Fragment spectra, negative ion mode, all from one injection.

{"SpectrumId": 1, "SelectedIonMz": 301.1655, "CollisionEnergy": 30, "mz": [59.0138,73.0296,91.0525,133.6907,147.6218], "int": [1.000,0.228,0.240,0.240,0.217], "ion": ["C2H3O2-","C3H5O2-","","",""]}
Result: The ion is C15H25O6-. The spectrum may be mixed. Retention time: 29.2 min.

{"SpectrumId": 2, "SelectedIonMz": 285.2069, "CollisionEnergy": 30, "mz": [51.7011,59.0139,140.5941,285.2074], "int": [0.326,0.713,0.327,1.000], "ion": ["","C2H3O2-","","C16H29O4- precursor"]}
Result: The ion is C16H29O4-. This scan alone may not settle the call. The spectrum may be mixed. Retention time: 29.1 min.

{"SpectrumId": 3, "SelectedIonMz": 331.1396, "CollisionEnergy": 30, "mz": [59.0138,83.2417,91.2957,91.8145,150.0087,166.6378,270.3883], "int": [1.000,0.088,0.095,0.068,0.096,0.096,0.084], "ion": ["C2H3O2-","","","","","",""]}
Result: The ion is C15H23O8-. This scan alone may not settle the call. Retention time: 29.2 min.

{"SpectrumId": 4, "SelectedIonMz": 429.2125, "CollisionEnergy": 30, "mz": [59.0138,90.9347,99.0446,112.9858,115.0028,129.9094], "int": [1.000,0.391,0.395,0.474,0.397,0.295], "ion": ["C2H3O2-","","C5H7O2-","","C4H3O4-",""]}
Result: Ion formula probably C21H33O9-. This scan alone may not settle the call. The spectrum may be mixed. Retention time: 29.2 min.

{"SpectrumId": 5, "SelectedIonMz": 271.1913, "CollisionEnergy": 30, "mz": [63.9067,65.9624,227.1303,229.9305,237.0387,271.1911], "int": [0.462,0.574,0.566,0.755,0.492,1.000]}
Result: The ion is C15H27O4-. This scan alone may not settle the call. The spectrum may be mixed. Retention time: 29.2 min.

{"SpectrumId": 6, "SelectedIonMz": 401.1812, "CollisionEnergy": 30, "mz": [56.9996,57.0353,59.0138,80.0355,97.0665,342.1308], "int": [0.265,0.286,1.000,0.303,0.281,0.313], "ion": ["","C3H5O-","C2H3O2-","","C6H9O-",""]}
Result: Ion formula probably C19H29O9-. The spectrum may be mixed. Retention time: 29.2 min.

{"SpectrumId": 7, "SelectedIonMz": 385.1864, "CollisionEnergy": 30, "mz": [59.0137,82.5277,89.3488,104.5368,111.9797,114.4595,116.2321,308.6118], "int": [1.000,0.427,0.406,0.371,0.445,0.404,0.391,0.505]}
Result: The ion is C19H29O8-. This scan alone may not settle the call. Much of the strong signal is not assigned to this ion. The spectrum may be mixed. Retention time: 29.1 min.

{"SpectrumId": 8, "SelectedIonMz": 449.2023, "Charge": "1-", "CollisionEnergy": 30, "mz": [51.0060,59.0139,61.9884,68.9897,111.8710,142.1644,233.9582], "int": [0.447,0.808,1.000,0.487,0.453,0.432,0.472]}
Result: Ion formula probably C20H33O11-. Another ion of the same compound would help confirm this. Much of the strong signal is not assigned to this ion. The spectrum may be mixed. Retention time: 29.2 min.

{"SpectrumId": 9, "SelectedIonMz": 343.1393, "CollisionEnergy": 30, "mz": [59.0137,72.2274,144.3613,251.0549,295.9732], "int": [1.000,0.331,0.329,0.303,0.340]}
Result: Ion formula probably C16H23O8-. Much of the strong signal is not assigned to this ion. The spectrum may be mixed. Retention time: 29.1 min.

{"SpectrumId": 10, "SelectedIonMz": 303.1447, "Charge": "1-", "CollisionEnergy": 30, "mz": [57.0430,59.0138,87.0092,201.2046,215.2185,236.9604,251.2082], "int": [0.185,1.000,0.217,0.238,0.189,0.237,0.191], "ion": ["","C2H3O2-","C3H3O3-","","","",""]}
Result: Ion formula probably C14H23O7-. This scan alone may not settle the call. The spectrum may be mixed. Retention time: 29.1 min.

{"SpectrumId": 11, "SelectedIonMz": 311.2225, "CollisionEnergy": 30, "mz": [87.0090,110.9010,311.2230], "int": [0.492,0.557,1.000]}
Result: Ion formula probably C18H31O4-. This scan alone may not settle the call. The spectrum may be mixed. Retention time: 29.2 min.

{"SpectrumId": 12, "SelectedIonMz": 461.2387, "Charge": "1-", "CollisionEnergy": 30, "mz": [59.0138,82.0491,87.0091,97.0657,113.0604,158.9758,271.0903], "int": [1.000,0.212,0.271,0.256,0.274,0.301,0.234], "ion": ["C2H3O2-","","C3H3O3-","C6H9O-","C6H9O2-","",""]}
Result: Ion formula probably C22H37O10-. The spectrum may be mixed. Retention time: 29.2 min.

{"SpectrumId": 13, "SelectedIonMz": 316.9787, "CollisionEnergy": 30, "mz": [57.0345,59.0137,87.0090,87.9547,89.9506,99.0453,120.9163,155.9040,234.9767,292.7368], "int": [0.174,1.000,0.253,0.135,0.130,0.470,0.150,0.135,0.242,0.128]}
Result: Reads as salt cluster ion (C2H11O9Na6-). The spectrum may be mixed. Retention time: 29.1 min.

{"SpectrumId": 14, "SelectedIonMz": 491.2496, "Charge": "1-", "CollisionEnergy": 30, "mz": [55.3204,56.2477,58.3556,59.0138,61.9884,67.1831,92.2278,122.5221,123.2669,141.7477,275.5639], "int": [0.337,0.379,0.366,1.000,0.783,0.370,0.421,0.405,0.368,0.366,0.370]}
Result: Ion formula probably C23H39O11-. Another ion of the same compound would help confirm this. Much of the strong signal is not assigned to this ion. Retention time: 29.1 min.

{"SpectrumId": 15, "SelectedIonMz": 329.1240, "CollisionEnergy": 30, "mz": [59.0138,69.0447,87.0090,97.0662,117.1473,143.0714,247.0066,266.7058], "int": [1.000,0.208,0.338,0.243,0.198,0.305,0.183,0.232], "ion": ["C2H3O2-","","C3H3O3-","C6H9O-","","C7H11O3-","",""]}
Result: Ion formula probably C15H21O8-. This scan alone may not settle the call. The spectrum may be mixed. Retention time: 29.2 min.

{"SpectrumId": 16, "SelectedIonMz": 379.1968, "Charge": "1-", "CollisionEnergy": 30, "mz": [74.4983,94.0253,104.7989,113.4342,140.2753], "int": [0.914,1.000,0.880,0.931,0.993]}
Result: Ion formula probably C17H31O9-. This scan alone may not settle the call. Much of the strong signal is not assigned to this ion. The spectrum may be mixed. Retention time: 29.2 min.

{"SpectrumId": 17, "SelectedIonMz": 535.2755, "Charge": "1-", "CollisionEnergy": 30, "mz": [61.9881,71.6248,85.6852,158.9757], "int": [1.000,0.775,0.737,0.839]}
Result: Ion formula probably C25H43O12-. Another ion of the same compound would help confirm this. Much of the strong signal is not assigned to this ion. The spectrum may be mixed. Retention time: 29.1 min.

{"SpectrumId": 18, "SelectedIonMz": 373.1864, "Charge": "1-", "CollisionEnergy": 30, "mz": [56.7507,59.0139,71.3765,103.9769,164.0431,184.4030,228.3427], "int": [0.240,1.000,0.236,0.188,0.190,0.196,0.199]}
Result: Ion formula probably C18H29O8-. Much of the strong signal is not assigned to this ion. Retention time: 29.1 min.

{"SpectrumId": 19, "SelectedIonMz": 287.1498, "CollisionEnergy": 30, "mz": [59.0138,74.0918,87.0084,131.0331,169.1183,227.9736,269.2129], "int": [1.000,0.135,0.163,0.134,0.133,0.136,0.115], "ion": ["C2H3O2-","","C3H3O3-","","","",""]}
Result: The ion is C14H23O6-. This scan alone may not settle the call. The spectrum may be mixed. Retention time: 29.2 min.

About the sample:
Species: Caenorhabditis elegans
Acquired on: Thermo Orbitrap ID-X Tribrid
Sample metadata: method: negative mode lipidomics, C18; genotype: osm-8(dr170) mutant; time: day 1 adult; medium: NGM plates with OP50, 51 mM NaCl; material: whole worms (day 1 adults); sample source: C.Elegans tissue
Dataset: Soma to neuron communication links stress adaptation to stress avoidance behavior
